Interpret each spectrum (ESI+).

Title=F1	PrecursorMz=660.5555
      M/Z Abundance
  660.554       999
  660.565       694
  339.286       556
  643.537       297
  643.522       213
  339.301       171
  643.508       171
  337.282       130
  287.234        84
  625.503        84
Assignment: The ion is C41H74NO5+. This scan alone may not settle the call. Retention time: 12.2 min.

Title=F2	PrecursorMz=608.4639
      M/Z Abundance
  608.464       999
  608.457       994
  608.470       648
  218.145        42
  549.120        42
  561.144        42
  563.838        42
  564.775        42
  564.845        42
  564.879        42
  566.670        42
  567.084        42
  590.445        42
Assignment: Ion formula probably C32H67NO7P+. This scan alone may not settle the call. Retention time: 7.2 min.

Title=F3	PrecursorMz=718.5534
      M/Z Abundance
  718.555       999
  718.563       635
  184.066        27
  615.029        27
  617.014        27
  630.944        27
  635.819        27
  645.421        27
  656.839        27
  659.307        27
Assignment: Ion formula probably C39H78N2O7P+. What was isolated is the M+1 isotope of that ion. Retention time: 7.2 min.

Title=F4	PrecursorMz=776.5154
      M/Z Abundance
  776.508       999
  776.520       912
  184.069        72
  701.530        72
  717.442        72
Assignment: Neutral losses: C3H9N to 717.442. Ion formula probably C44H75NO8P+. Retention time: 7.6 min.

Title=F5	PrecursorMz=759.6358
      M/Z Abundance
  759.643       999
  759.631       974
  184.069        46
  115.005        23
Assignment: Ion formula probably C43H88N2O6P+. Retention time: 12.7 min.

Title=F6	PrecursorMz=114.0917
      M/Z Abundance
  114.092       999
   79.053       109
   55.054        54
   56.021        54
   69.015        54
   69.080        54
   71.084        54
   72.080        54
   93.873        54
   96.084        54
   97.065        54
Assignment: Neutral losses: NH3 to 97.065. The ion is C6H12NO+. Retention time: 18.1 min.

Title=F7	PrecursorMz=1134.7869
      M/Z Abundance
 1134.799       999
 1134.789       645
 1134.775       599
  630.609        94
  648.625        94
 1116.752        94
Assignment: Ion formula probably C60H112NO18+. Retention time: 14.0 min.
Possible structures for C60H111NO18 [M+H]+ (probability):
CCCCCCCCC=CCCCCCCCCCCCCCC(=O)NC(COC1OC(CO)C(OC2OC(CO)C(OC3OC(CO)C(O)C(O)C3O)C(O)C2O)C(O)C1O)C(O)C=CCCCCCCCCCCCCC, p=30%
iGb3Cer d18:1/24:1, CCCCCCCCC=CCCCCCCCCCCCCCC(=O)NC(COC1OC(CO)C(OC2OC(CO)C(O)C(OC3OC(CO)C(O)C(O)C3O)C2O)C(O)C1O)C(O)C=CCCCCCCCCCCCCC, p=6%
not listed, p=64%

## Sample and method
Source: Homo sapiens
Preparation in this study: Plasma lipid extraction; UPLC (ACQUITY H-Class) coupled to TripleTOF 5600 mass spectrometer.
Study design: Plasma lipidomics of women with cervical intraepithelial neoplasia grades 1 and 2/3, cervical cancer, and healthy controls. The study asks how plasma lipids change along progression from normal to precancer to cancer.
Clinical group: healthy control
Material: plasma
Dataset: Comparable plasma lipid changes in patients with high-grade cervical intraepithelial neoplasia and patients with cervical cancer
Tags: Cervical cancer, Lipid metabolism
MassIVE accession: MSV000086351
